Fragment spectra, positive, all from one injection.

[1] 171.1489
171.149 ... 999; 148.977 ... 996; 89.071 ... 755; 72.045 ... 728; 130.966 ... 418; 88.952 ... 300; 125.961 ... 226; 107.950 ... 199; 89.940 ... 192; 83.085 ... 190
Tentative composition C9H19N2O+. Elutes at 4.7 min.

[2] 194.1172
194.117 ... 999 (precursor); 135.044 ... 795 (C8H7O2+); 71.952 ... 294; 58.066 ... 204 (C3H8N+); 109.101 ... 174 (C8H13+); 57.070 ... 156 (C4H9+); 130.989 ... 149; 149.132 ... 120; 111.080 ... 107 (C7H11O+); 95.085 ... 102 (C7H11+)
Likely formula C11H16NO2 ([M]+, ion C11H16NO2+). (p = 0.81). Elutes at 4.8 min.
Chance of each structure for C11H16NO2 [M]+: (4-carboxyphenyl)methyl-trimethylazanium, C[N+](C)(C)Cc1ccc(C(=O)O)cc1: 46% | other: 54%

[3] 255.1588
195.138 ... 999 (C12H19O2+); 109.101 ... 184 (C8H13+); 149.132 ... 137 (C11H17+); 139.075 ... 124 (C8H11O2+); 137.096 ... 84 (C9H13O+); 57.070 ... 65 (C4H9+); 232.927 ... 63; 151.148 ... 61 (C11H19+); 255.158 ... 55 (precursor); 167.143 ... 55 (C11H19O+)
Likely formula C14H22O4 ([M+H]+, ion C14H23O4+). (p = 0.89). Elutes at 4.8 min.

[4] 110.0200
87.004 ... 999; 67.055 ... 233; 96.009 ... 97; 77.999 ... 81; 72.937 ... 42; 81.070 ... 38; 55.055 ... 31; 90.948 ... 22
Probably not a sample metabolite as such: magnesium adduct ion, MgC2H4N3O+. This scan alone may not settle the call. (p = 0.90). Elutes at 4.8 min.

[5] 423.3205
423.320 ... 999 (precursor); 405.263 ... 637; 95.085 ... 341 (C7H11+); 405.311 ... 260 (C24H41N2O3+); 145.102 ... 155 (C11H13+); 135.117 ... 136 (C10H15+); 341.249 ... 135; 131.118 ... 121 (C6H15N2O+); 173.132 ... 119 (C13H17+); 107.086 ... 116 (C8H11+)
Tentative composition C24H43N2O4+. This scan alone may not settle the call. (p = 0.84). Elutes at 4.8 min.

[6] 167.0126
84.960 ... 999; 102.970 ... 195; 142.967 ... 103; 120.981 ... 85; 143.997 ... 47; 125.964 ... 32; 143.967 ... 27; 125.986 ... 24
Reads as inorganic or metal-containing ion. (p = 0.80). Elutes at 4.9 min.

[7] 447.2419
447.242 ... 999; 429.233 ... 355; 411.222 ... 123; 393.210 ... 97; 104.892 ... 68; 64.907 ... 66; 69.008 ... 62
Precursor loses 3 H2O to 393.210. By mass alone: 69.008 C2HN2O+. No formula scored well. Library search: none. Elutes at 4.9 min.

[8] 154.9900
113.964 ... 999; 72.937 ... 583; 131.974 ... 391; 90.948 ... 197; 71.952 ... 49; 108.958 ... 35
Reads as inorganic or metal-containing ion. (p = 0.80). Elutes at 5.0 min.

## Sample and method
Organism or sample type: Rattus
Acquired on: Q Exactive
Study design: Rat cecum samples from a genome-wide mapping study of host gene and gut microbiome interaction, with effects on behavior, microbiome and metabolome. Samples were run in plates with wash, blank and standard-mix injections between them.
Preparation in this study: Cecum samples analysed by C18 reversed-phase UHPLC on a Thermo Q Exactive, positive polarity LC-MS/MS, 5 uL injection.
Material: cecum
Method: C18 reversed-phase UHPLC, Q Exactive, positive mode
Project: SEED - Rat Cecum
Keywords: SEED, CMI, rat, cecum
